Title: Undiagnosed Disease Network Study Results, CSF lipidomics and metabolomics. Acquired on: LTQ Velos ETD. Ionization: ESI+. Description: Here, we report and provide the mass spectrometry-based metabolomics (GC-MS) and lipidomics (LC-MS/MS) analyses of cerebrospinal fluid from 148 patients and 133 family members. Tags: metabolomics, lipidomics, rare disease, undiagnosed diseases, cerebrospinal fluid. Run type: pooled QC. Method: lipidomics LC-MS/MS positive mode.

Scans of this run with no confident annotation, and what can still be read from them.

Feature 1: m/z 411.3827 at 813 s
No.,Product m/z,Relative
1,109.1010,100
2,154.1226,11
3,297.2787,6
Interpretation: Ion formula probably C26H51O3+.
Assigned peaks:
  109.1010 C8H13+
  297.2787 C19H37O2+

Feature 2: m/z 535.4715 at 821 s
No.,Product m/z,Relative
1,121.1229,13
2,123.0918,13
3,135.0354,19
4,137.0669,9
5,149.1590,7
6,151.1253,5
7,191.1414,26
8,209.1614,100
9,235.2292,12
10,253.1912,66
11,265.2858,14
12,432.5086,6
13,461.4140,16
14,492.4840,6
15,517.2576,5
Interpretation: The ion is C34H63O4+. A better scan would help confirm this.

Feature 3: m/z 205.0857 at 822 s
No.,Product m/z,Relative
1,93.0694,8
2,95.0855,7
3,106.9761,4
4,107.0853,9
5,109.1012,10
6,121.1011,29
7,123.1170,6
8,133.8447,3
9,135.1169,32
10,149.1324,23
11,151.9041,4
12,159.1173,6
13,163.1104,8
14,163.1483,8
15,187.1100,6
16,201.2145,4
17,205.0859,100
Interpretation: The ion is C12H13O3+. A better scan would help confirm this.

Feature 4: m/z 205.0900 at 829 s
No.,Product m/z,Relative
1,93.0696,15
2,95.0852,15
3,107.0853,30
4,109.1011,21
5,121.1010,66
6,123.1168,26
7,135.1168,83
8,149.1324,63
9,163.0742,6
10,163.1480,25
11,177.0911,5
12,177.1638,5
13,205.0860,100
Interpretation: Low-mass fragments fit 123.1168 C9H15+, 109.1011 C8H13+, 95.0852 C7H11+.

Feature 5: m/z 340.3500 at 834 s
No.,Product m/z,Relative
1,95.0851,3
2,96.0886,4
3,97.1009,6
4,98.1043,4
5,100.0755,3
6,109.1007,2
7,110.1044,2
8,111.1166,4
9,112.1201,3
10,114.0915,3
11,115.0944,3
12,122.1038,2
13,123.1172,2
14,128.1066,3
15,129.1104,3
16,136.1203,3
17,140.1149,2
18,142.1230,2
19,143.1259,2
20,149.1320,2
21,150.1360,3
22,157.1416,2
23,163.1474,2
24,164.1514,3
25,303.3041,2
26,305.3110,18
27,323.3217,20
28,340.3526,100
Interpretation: Low-mass fragments fit 123.1172 C9H15+, 114.0915 C6H12NO+, 111.1166 C8H15+, 109.1007 C8H13+, 100.0755 C5H10NO+, 97.1009 C7H13+, 95.0851 C7H11+.

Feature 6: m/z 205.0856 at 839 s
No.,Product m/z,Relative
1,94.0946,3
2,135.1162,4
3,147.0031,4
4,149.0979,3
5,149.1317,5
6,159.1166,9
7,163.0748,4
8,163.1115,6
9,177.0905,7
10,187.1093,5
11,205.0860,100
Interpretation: The ion is C12H13O3+. A better scan would help confirm this.

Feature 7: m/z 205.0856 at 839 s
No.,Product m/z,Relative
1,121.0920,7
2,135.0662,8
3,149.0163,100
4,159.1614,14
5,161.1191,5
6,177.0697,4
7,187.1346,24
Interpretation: Ion formula probably C12H13O3+. A better scan would help confirm this. Some main peaks are unassigned, so the spectrum may be mixed.

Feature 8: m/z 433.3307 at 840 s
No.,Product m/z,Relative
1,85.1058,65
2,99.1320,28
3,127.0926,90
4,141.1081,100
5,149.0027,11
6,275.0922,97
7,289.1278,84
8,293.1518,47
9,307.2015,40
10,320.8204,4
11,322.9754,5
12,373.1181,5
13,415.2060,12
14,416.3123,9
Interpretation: Ion formula probably C27H45O4+. A better scan would help confirm this. Some main peaks are unassigned, so the spectrum may be mixed.

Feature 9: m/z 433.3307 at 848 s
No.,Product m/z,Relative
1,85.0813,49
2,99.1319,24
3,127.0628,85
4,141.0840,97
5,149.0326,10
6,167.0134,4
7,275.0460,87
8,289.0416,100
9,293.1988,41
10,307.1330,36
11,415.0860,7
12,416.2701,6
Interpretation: Ion formula probably C27H45O4+. A better scan would help confirm this. Some main peaks are unassigned, so the spectrum may be mixed.

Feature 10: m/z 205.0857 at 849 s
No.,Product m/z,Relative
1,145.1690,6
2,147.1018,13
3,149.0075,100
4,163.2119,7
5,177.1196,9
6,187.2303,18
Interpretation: The ion is C12H13O3+. A better scan would help confirm this. Some main peaks are unassigned, so the spectrum may be mixed.

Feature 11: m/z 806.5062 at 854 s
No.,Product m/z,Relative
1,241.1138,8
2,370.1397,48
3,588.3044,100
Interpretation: Ion C48H69N3NaO6+, likely [M+Na]+ of C48H69N3O6; structure open. Likely class: Benzene and substituted derivatives. A better scan would help confirm this.
Candidates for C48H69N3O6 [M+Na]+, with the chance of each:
  Irganox 3114, CC(C)(C)c1cc(Cn2c(=O)n(Cc3cc(C(C)(C)C)c(O)c(C(C)(C)C)c3)c(=O)n(Cc3cc(C(C)(C)C)c(O)c(C(C)(C)C)c3)c2=O)cc(C(C)(C)C)c1O, p=0.30
  other, p=0.70

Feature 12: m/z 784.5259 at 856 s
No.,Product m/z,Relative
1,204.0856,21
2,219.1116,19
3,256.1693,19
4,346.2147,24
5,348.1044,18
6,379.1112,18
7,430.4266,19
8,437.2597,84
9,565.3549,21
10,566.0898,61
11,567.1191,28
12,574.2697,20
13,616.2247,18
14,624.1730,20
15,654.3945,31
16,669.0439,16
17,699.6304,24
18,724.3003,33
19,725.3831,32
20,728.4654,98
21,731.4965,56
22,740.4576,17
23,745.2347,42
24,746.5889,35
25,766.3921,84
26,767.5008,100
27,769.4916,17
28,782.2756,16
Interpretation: Ion formula probably C48H70N3O6+. Another ion of the same compound would help confirm this.

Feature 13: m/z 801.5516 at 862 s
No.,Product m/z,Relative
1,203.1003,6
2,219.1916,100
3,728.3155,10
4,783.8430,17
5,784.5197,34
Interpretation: Ion formula probably C48H73N4O6+. A better scan would help confirm this. Some main peaks are unassigned, so the spectrum may be mixed.

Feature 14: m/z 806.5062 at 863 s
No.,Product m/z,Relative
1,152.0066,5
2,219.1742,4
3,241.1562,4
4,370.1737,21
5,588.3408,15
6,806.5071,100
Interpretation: Tentatively CC(C)Cc1cc(Cn2c(=O)n(Cc3cc(CC(C)C)c(O)c(C(C)(C)C)c3)c(=O)n(Cc3cc(CC(C)C)c(O)c(C(C)(C)C)c3)c2=O)cc(C(C)(C)C)c1O or a related isomer (C48H69N3O6, [M+Na]+). Likely class: Benzene and substituted derivatives.
Candidates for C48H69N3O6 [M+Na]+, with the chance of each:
  Irganox 3114, CC(C)(C)c1cc(Cn2c(=O)n(Cc3cc(C(C)(C)C)c(O)c(C(C)(C)C)c3)c(=O)n(Cc3cc(C(C)(C)C)c(O)c(C(C)(C)C)c3)c2=O)cc(C(C)(C)C)c1O, p=0.30
  CC(C)Cc1cc(Cn2c(=O)n(Cc3cc(CC(C)C)c(O)c(C(C)(C)C)c3)c(=O)n(Cc3cc(CC(C)C)c(O)c(C(C)(C)C)c3)c2=O)cc(C(C)(C)C)c1O, p=0.03
  other, p=0.67
Assigned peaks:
  152.0066 C3H3N3NaO3+
  219.1742 C15H23O+
  241.1562 C15H22NaO+
  370.1737 C18H25N3NaO4+
  806.5071 C48H69N3NaO6+ precursor

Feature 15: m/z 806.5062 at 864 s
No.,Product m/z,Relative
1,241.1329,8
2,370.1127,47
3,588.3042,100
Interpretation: Ion C48H69N3NaO6+, likely [M+Na]+ of C48H69N3O6; structure open. A better scan would help confirm this.
Candidates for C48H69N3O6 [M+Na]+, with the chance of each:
  Irganox 3114, CC(C)(C)c1cc(Cn2c(=O)n(Cc3cc(C(C)(C)C)c(O)c(C(C)(C)C)c3)c(=O)n(Cc3cc(C(C)(C)C)c(O)c(C(C)(C)C)c3)c2=O)cc(C(C)(C)C)c1O, p=0.30
  other, p=0.70
Assigned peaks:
  241.1329 C15H17N2O+
  370.1127 C17H19N2NaO6+•

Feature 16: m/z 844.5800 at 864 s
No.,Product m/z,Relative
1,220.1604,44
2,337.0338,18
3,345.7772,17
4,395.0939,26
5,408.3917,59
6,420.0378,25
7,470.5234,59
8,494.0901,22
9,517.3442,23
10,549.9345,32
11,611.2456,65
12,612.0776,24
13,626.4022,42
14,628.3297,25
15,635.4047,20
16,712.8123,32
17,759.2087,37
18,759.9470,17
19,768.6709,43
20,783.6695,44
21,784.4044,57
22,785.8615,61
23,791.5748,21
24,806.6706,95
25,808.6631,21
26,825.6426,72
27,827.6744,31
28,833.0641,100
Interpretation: Ion formula probably C49H83NO8P+. A better scan would help confirm this. Some main peaks are unassigned, so the spectrum may be mixed.

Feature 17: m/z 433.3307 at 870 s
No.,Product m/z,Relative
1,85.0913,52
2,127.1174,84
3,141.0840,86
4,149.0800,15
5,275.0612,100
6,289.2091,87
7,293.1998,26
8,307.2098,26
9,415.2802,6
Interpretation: Ion formula probably C27H45O4+. A better scan would help confirm this. Some main peaks are unassigned, so the spectrum may be mixed.

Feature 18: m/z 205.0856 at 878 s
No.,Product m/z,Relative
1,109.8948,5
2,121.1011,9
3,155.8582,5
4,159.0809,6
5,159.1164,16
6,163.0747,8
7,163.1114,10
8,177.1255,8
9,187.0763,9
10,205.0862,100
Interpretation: Ion formula probably C12H13O3+. A better scan would help confirm this.

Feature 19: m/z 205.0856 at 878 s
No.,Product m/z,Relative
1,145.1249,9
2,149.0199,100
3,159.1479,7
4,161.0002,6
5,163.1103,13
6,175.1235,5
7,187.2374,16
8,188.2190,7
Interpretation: Ion formula probably C12H13O3+. Some main peaks are unassigned, so the spectrum may be mixed.
